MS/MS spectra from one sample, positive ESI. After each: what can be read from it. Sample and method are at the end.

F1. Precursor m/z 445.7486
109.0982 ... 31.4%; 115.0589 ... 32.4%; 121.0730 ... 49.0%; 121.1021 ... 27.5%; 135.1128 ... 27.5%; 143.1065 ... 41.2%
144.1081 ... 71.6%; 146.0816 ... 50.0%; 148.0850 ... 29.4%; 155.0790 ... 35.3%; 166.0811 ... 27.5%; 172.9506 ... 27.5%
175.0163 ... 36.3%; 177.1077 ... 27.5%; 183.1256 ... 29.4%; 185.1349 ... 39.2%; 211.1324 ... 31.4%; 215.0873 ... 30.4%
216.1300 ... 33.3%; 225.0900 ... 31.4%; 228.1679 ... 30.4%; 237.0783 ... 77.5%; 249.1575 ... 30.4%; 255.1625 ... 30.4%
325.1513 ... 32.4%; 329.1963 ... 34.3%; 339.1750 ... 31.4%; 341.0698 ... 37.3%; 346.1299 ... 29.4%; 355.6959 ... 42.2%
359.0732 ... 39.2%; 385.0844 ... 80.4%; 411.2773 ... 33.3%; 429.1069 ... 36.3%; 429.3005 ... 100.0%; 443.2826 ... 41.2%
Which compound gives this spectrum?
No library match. No formula scored well. Small ions: 146.0816 C6H12NO3+. tR 4.3 min.

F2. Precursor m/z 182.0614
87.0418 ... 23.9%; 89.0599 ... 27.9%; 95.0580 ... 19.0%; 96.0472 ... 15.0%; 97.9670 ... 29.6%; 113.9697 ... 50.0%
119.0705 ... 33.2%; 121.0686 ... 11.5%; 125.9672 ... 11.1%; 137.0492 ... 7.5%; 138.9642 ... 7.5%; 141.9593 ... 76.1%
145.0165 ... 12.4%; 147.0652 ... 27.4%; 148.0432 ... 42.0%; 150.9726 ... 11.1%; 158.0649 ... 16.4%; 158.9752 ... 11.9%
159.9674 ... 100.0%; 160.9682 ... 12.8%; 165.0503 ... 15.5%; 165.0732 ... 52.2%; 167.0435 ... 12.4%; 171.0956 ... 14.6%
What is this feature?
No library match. No formula scored well. Small ions: 119.0705 C5H11O3+, 89.0599 C4H9O2+. tR 0.6 min.

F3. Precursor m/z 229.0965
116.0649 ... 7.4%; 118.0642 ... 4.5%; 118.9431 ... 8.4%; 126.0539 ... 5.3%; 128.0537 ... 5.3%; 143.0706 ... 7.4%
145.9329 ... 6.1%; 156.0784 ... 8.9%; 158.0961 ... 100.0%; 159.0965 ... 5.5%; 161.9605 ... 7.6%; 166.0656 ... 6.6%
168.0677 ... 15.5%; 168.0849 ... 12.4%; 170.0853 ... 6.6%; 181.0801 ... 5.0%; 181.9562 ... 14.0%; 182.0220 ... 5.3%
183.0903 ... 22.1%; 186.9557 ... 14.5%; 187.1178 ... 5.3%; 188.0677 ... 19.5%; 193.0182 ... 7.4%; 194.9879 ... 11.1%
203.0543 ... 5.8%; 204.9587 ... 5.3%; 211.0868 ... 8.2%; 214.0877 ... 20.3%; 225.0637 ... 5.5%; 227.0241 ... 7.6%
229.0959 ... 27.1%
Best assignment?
Ion formula probably C13H13N2O2+. tR 2.5 min.
Peaks: 118.0642: C8H8N+ | 126.0539: C6H8NO2+ | 158.0961: C11H12N+ | 166.0656: C12H8N+ | 168.0677: C11H8N2+• | 183.0903: C12H11N2+ | 211.0868: C13H11N2O+ | 229.0959: precursor

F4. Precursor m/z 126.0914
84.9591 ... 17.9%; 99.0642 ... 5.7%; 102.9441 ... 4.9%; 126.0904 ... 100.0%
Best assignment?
Ion formula probably C7H12NO+. tR 2.5 min.

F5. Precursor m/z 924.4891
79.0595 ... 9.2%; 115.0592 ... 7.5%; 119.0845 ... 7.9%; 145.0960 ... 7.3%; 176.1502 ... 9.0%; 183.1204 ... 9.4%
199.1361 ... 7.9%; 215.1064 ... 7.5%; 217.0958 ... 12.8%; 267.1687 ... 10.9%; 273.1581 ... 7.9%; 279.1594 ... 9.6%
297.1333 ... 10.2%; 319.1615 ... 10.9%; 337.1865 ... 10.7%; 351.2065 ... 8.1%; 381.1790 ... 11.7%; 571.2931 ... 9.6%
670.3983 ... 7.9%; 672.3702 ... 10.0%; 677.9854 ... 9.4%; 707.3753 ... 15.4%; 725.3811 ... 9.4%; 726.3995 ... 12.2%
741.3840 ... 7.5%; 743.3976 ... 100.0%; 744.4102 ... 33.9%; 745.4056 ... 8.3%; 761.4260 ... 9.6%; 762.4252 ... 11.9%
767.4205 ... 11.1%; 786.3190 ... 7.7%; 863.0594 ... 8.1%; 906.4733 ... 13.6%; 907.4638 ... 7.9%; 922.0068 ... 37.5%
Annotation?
Likely Amphotericin B, CC1C=CC=CC=CC=CC=CC=CC=CC(OC2OC(C)C(O)C(N)C2O)CC2OC(O)(CC(O)CC(O)C(O)CCC(O)CC(O)CC(=O)OC(C)C(C)C1O)CC(O)C2C(=O)O or a close isomer (C47H73NO17, [M+H]+). A better scan would help confirm this. tR 4.7 min.
Peaks: 119.0845: C9H11+ | 215.1064: C14H15O2+ | 279.1594: C16H23O4+ | 297.1333: C15H21O6+ | 337.1865: C15H29O8+ | 381.1790: C19H27NO7+• | 571.2931: C25H47O14+ | 670.3983: C31H60NO14+ | 707.3753: C33H57NO15+• | 743.3976: C41H59O12+ | 744.4102: C44H58NO9+ | 762.4252: C37H64NO15+ | 767.4205: C40H63O14+ | 907.4638: C47H71O17+
Ranked candidates for C47H73NO17 [M+H]+: Amphotericin B, CC1C=CC=CC=CC=CC=CC=CC=CC(OC2OC(C)C(O)C(N)C2O)CC2OC(O)(CC(O)CC(O)C(O)CCC(O)CC(O)CC(=O)OC(C)C(C)C1O)CC(O)C2C(=O)O (0.27) | AmBiosone, CC1C=CC=CC=CC=CC=CC=CC=CC(OC2OC(C)C(O)C(N)C2O)CC2OC(O)(CC(O)CC(O)CCC(O)C(O)CC(O)CC(=O)OC(C)C(C)C1O)CC(O)C2C(=O)O (0.12) | CC1C=CC=CC=CC=CC=CC=CC=CC(OC2OC(C)C(O)C(N)C2O)CC2OC(O)(CC(O)C(O)CCC(O)CC(O)CC(O)CC(=O)OC(C)C(C)C1O)CC(O)C2C(=O)O (0.09) | CC1C=CC=CC=CC=CC=CC=CC=CC(OC2OC(C)C(O)C(N)C2O)CC(O)C(C(=O)O)C(O)CC(=O)CC(O)CC(O)C(O)CCC(O)CC(O)CC(=O)OC(C)C(C)C1O (0.03) | none of these (0.49)

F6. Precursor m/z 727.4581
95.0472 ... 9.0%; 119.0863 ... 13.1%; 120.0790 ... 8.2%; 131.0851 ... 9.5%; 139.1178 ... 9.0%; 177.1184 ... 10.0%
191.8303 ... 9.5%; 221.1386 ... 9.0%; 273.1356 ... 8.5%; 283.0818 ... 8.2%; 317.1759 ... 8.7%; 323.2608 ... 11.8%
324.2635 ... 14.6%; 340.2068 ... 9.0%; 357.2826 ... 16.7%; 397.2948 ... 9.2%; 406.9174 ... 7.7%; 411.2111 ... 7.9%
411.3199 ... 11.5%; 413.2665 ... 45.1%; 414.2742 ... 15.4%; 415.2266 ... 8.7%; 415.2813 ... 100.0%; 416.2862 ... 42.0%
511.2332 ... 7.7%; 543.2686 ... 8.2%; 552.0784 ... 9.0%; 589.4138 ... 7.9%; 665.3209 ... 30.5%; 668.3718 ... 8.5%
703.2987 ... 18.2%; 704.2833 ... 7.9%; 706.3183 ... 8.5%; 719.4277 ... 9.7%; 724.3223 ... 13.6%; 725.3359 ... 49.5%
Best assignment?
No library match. No formula scored well. Small ions: 131.0851 C10H11+, 119.0863 C9H11+. tR 5.4 min.

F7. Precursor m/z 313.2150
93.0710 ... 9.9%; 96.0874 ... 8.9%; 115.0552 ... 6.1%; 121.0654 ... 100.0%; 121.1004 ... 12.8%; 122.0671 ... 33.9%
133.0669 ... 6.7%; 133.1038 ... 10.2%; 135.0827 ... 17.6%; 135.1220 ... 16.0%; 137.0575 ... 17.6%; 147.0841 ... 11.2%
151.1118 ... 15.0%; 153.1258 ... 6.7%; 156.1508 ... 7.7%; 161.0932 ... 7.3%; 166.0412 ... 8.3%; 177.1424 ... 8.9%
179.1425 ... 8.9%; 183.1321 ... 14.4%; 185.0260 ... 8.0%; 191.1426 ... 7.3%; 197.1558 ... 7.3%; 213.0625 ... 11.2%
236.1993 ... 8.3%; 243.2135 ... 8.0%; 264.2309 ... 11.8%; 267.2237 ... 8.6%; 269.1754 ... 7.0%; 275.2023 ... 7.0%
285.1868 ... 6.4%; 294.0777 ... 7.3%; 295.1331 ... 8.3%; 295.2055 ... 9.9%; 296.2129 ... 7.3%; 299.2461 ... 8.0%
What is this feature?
Ion C21H29O2+, likely [M+H]+ of C21H28O2; structure open. tR 5.2 min.

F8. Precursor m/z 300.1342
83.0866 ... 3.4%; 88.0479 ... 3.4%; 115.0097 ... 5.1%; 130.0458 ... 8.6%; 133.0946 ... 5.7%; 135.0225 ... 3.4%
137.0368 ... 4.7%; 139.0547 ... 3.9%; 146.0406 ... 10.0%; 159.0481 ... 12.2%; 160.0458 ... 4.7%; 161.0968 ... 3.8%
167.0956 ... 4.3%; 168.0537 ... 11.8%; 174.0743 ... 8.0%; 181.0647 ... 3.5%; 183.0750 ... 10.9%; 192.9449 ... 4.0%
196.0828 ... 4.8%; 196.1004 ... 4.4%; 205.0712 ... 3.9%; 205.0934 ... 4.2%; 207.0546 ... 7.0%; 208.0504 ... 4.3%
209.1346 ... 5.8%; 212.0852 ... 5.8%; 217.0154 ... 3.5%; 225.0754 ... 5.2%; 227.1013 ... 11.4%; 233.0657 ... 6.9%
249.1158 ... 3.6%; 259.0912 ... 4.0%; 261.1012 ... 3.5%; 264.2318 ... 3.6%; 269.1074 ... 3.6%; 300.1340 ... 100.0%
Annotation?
Ion formula probably C11H19ClN7O+. A better scan would help confirm this. tR 3.0 min.

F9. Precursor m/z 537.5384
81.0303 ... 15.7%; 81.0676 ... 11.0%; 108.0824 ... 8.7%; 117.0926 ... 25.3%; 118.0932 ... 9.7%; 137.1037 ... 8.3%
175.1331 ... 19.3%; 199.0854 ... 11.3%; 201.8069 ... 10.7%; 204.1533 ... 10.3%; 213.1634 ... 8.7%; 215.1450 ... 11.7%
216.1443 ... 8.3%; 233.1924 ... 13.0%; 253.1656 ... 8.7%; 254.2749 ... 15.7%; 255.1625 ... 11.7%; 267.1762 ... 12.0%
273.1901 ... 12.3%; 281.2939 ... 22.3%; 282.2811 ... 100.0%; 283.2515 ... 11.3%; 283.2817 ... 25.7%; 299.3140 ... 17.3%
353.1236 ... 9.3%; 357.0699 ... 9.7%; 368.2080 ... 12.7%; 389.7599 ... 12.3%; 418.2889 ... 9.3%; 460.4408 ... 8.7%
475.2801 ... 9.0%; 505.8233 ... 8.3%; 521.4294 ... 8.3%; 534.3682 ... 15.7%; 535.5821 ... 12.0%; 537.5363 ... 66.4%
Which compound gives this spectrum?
Ion formula probably C34H69N2O2+. A better scan would help confirm this. tR 8.8 min.

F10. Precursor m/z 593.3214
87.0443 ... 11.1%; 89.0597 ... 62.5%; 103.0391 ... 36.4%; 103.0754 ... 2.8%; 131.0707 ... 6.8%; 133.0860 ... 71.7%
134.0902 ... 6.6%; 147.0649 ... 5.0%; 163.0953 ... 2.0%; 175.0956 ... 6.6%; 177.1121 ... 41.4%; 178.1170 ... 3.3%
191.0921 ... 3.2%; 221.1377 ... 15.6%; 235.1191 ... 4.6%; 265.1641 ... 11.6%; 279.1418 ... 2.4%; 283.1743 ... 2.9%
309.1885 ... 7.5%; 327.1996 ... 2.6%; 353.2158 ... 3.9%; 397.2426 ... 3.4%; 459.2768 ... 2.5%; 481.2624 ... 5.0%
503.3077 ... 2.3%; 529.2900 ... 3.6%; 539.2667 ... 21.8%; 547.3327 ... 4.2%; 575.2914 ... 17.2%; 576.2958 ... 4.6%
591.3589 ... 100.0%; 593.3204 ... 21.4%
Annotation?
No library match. No formula scored well. Small ions: 131.0707 C6H11O3+, 103.0391 C4H7O3+, 89.0597 C4H9O2+, 87.0443 C4H7O2+. tR 3.0 min.

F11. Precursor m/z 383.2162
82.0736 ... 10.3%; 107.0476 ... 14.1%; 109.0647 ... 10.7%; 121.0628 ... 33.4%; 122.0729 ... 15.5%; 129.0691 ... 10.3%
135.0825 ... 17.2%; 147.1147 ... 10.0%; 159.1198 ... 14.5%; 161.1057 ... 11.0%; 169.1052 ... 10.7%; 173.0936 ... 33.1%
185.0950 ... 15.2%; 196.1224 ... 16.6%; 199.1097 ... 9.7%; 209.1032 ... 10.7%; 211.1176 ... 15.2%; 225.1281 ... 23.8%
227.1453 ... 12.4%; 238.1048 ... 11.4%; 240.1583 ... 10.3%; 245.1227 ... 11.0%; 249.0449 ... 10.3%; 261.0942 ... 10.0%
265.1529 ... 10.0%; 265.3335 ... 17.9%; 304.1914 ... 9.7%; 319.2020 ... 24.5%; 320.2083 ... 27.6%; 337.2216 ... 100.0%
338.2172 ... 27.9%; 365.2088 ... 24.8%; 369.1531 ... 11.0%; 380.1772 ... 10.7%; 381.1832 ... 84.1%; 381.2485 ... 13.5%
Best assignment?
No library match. No formula scored well. Small ions: 129.0691 C10H9+. tR 4.6 min.

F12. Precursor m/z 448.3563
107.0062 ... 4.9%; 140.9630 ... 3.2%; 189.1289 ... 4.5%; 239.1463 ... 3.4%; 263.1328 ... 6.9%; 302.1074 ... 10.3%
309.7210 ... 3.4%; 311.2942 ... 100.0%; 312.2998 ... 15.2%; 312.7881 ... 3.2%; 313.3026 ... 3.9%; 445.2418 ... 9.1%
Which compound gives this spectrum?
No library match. Tentative formulas, best first: C24H51NO4P+ (44% of fragment height). tR 8.1 min.

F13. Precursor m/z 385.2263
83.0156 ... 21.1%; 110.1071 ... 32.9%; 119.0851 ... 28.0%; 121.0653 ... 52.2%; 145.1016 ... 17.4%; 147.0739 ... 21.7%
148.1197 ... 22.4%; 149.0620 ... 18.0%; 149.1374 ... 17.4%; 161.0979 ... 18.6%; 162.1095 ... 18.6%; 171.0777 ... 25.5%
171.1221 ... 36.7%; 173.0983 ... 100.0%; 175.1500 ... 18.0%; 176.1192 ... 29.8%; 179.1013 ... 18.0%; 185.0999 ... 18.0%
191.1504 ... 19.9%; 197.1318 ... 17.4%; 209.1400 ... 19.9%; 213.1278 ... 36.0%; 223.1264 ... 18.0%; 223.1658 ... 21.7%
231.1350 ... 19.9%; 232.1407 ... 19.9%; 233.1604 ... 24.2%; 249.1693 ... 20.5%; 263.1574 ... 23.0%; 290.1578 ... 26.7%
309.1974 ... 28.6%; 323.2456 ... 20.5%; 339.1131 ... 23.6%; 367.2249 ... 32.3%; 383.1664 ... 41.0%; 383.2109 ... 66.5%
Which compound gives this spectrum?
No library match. No formula scored well. Small ions: 145.1016 C11H13+, 121.0653 C8H9O+, 119.0851 C9H11+. tR 4.8 min.

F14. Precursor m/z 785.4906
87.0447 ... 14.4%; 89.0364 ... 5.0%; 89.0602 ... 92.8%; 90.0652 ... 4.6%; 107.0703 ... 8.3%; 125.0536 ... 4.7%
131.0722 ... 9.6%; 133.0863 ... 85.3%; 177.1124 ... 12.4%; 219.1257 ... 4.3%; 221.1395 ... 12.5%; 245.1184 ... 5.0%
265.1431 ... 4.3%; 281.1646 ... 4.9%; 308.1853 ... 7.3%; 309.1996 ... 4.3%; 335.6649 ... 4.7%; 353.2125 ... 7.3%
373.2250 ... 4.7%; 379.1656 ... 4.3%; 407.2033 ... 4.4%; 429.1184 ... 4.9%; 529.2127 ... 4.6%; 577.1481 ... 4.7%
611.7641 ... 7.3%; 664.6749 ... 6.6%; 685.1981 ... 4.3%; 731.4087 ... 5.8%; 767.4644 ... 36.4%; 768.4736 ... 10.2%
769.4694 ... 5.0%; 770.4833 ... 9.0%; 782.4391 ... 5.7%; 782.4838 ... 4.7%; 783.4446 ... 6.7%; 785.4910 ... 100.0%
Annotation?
[M+NH4]+ of C34H70O18; best candidate, uncertain: HO-PEG17-OH, OCCOCCOCCOCCOCCOCCOCCOCCOCCOCCOCCOCCOCCOCCOCCOCCOCCO. What was isolated is the M+1 isotope of that ion. tR 3.3 min.

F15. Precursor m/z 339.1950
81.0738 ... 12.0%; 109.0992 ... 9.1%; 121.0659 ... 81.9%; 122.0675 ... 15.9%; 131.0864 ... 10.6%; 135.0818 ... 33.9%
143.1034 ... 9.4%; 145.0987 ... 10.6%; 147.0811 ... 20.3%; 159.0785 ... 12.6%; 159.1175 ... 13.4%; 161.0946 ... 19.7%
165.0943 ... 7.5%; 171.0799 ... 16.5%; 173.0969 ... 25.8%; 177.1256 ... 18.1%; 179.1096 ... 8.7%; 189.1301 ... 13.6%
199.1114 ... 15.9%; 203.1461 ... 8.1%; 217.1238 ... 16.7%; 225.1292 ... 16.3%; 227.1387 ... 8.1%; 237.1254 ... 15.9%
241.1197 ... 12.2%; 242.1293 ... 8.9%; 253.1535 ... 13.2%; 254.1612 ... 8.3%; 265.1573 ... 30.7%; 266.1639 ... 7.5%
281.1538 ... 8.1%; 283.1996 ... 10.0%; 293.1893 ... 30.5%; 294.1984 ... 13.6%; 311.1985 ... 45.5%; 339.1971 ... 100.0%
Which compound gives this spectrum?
Ion formula C22H27O3+; adduct and structure open. A better scan would help confirm this. tR 4.2 min.

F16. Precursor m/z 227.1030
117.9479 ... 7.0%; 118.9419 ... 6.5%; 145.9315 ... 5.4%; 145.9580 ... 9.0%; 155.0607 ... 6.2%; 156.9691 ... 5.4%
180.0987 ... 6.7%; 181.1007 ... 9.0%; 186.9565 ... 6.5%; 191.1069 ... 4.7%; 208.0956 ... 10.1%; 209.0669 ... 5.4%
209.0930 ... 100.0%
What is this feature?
Ion formula C10H15N2O4+; adduct and structure open. A better scan would help confirm this. tR 1.1 min.

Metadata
Organism: Homo sapiens
Acquired on: maXis impact HD
Preparation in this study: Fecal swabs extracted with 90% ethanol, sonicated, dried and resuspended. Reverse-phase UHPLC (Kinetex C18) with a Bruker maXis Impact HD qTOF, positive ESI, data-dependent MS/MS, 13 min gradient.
Material: stool (fecal swab)
Extract: 90% ethanol-water
Method: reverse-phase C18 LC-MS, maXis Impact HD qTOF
Study: American Gut Phase 1 - Metabolomics
Keywords: human, stool, fecal, metabolome
